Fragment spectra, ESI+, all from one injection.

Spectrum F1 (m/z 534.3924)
very strong (above 50% of base peak): 104.107 [C5H14NO+]
strong (20-50%): 381.176
medium (5-20%): 81.070 [C6H9+] / 86.097 [C5H12N+] / 95.086 [C7H11+] / 184.074 [C5H15NO4P+] / 317.248 / 363.165
weak (below 5%): 67.055 [C5H7+] / 105.070 [C8H9+] / 379.160
Likely the lipid LPC O-20:2 (C28H56NO6P, [M+H]+). A better scan would help confirm this. (p = 0.79). Observed at 33.1 min.

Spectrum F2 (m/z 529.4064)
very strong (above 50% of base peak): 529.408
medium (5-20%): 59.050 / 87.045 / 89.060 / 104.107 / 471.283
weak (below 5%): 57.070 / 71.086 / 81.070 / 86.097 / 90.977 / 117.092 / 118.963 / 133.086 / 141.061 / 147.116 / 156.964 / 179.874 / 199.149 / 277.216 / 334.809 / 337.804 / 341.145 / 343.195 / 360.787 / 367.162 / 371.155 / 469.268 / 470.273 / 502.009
Fragments with one fitting formula: 133.086 C6H13O3+, 117.092 C6H13O2+, 104.107 C5H14NO+, 89.060 C4H9O2+, 87.045 C4H7O2+, 86.097 C5H12N+, 81.070 C6H9+, 71.086 C5H11+, 59.050 C3H7O+, 57.070 C4H9+. No confident formula. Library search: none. Observed at 29.1 min.

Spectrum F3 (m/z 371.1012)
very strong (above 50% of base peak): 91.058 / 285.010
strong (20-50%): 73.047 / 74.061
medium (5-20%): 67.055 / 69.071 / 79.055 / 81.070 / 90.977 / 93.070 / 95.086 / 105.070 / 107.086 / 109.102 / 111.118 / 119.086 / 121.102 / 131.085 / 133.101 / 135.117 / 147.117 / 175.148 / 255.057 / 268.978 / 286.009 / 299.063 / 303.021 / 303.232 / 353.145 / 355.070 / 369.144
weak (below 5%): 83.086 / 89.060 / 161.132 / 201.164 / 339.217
Reads as metal adduct ion. (p = 0.95). Observed at 29.9 min.

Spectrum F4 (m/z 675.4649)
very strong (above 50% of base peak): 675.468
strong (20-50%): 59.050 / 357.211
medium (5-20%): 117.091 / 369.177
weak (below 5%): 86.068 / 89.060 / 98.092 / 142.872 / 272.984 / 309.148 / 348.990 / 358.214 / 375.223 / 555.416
Fragments with one fitting formula: 117.091 C6H13O2+, 89.060 C4H9O2+. No confident formula. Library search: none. Observed at 32.9 min.

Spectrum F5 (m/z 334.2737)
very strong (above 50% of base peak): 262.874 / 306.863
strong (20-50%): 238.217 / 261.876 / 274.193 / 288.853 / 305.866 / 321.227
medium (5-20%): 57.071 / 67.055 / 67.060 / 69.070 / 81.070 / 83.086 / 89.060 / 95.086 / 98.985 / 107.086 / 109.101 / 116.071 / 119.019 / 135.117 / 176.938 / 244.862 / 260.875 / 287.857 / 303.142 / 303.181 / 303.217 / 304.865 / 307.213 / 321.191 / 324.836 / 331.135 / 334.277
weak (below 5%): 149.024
Fragments with one fitting formula: 135.117 C10H15+, 116.071 C5H10NO2+, 109.101 C8H13+, 107.086 C8H11+, 95.086 C7H11+, 89.060 C4H9O2+, 83.086 C6H11+, 81.070 C6H9+, 69.070 C5H9+, 57.071 C4H9+. No confident formula. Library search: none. Observed at 30.3 min.

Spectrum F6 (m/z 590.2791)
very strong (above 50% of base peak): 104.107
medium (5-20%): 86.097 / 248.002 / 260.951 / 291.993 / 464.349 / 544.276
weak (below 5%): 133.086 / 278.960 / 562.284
Fragments with one fitting formula: 104.107 C5H14NO+, 86.097 C5H12N+. No confident formula. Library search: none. Observed at 28.8 min.

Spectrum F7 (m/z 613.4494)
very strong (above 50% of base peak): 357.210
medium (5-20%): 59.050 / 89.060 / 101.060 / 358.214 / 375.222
Fragments with one fitting formula: 101.060 C5H9O2+, 89.060 C4H9O2+. No confident formula. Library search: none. Observed at 32.9 min.

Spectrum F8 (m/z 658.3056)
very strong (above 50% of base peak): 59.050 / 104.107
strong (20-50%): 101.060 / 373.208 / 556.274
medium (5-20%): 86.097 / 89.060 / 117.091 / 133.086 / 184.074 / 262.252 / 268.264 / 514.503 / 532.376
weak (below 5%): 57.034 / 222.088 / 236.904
Fragments with one fitting formula: 133.086 C6H13O3+, 117.091 C6H13O2+, 104.107 C5H14NO+, 101.060 C5H9O2+, 89.060 C4H9O2+, 86.097 C5H12N+. No confident formula. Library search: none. Observed at 32.2 min.

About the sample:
Organism or sample type: Bathymodiolus childressi
Mass spectrometer: Q Exactive
Preparation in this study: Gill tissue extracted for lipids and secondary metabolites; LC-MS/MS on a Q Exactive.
Material: gill tissue
Dataset: Bathymodiolus comp
Tags: metabolomics
Repository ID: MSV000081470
